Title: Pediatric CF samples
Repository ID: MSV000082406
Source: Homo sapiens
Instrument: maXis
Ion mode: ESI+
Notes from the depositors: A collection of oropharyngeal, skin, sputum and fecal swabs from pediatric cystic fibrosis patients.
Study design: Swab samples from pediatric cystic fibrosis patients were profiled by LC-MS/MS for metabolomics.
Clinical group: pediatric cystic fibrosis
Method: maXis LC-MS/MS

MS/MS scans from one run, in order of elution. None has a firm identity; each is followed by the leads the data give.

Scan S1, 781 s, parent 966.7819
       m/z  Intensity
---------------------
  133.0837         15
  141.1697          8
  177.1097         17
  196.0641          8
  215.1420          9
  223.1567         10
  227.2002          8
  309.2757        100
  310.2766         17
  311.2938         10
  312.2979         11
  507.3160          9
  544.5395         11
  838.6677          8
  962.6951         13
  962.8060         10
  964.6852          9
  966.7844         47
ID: Best ion formula, uncertain: C64H104NO5+. This ion alone may not settle the call.

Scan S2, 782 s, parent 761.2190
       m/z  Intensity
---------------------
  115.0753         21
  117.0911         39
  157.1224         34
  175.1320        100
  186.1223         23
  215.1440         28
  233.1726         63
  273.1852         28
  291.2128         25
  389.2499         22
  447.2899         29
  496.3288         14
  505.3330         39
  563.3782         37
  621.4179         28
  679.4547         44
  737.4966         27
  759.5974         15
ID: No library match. No formula scored well. Small ions: 157.1224 C9H17O2+, 117.0911 C6H13O2+, 115.0753 C6H11O2+.

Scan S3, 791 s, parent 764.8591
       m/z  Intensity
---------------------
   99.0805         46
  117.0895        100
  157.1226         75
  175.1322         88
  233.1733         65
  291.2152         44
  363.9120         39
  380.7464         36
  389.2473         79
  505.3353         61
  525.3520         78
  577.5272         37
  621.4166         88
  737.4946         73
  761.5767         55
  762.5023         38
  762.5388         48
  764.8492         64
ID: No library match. No formula scored well. Small ions: 157.1226 C9H17O2+, 99.0805 C6H11O+.
